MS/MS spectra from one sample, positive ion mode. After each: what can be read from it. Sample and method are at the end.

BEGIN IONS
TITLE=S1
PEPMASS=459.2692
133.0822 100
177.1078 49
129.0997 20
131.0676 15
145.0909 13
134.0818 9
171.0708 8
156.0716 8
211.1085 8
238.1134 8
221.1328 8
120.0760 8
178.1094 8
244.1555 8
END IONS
Formula: undetermined. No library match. It comes off at 2.5 min.

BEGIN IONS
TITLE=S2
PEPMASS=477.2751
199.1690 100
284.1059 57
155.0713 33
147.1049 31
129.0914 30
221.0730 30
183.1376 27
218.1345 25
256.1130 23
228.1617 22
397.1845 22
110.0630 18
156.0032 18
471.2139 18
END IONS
Small ions: 129.0914 C7H13O2+. Formula: undetermined. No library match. It comes off at 2.8 min.

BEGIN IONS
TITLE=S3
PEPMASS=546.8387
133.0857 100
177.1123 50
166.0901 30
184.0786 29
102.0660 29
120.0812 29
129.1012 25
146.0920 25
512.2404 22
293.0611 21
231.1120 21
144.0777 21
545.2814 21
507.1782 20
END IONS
Small ions: 133.0857 C6H13O3+, 120.0812 C8H10N+. Formula: undetermined. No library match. It comes off at 2.9 min.

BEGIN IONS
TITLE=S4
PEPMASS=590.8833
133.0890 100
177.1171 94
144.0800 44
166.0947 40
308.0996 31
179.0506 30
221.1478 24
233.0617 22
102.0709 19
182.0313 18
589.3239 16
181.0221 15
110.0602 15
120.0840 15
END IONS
Small ions: 144.0800 C10H10N+, 110.0602 C6H8NO+. Formula: undetermined. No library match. It comes off at 2.9 min.

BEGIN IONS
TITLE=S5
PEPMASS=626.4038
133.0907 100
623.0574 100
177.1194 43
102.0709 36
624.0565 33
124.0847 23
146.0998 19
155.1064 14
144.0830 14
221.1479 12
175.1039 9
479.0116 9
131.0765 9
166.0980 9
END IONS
Small ions: 155.1064 C9H15O2+. Formula: undetermined. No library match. It comes off at 2.9 min.

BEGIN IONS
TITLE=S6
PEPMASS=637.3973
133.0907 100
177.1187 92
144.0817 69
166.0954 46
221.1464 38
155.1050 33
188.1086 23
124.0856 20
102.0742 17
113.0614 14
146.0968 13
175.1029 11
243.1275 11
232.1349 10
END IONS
Small ions: 146.0968 C10H12N+, 124.0856 C6H10N3+. Formula: undetermined. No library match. It comes off at 2.9 min.

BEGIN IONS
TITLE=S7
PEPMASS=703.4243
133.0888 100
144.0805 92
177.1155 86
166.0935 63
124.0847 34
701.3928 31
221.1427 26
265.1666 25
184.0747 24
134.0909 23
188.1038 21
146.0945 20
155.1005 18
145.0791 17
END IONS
Small ions: 144.0805 C10H10N+. Formula: undetermined. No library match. It comes off at 3.0 min.

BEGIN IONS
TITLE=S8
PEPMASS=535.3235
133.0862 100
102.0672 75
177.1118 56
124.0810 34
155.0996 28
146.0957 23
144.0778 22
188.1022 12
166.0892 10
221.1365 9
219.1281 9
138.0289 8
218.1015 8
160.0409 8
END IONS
Small ions: 146.0957 C10H12N+, 138.0289 C5H4N3O2+, 133.0862 C6H13O3+. Formula: undetermined. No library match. It comes off at 3.0 min.

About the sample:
Organism: Homo sapiens
Acquired on: maXis
Study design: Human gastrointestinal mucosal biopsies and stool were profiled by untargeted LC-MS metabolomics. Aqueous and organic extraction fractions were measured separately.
Method: organic extract, maXis
Material: gastrointestinal mucosal biopsy or stool
Dataset: Human dataset
Keywords: Human, Gastrointestinal tract
MassIVE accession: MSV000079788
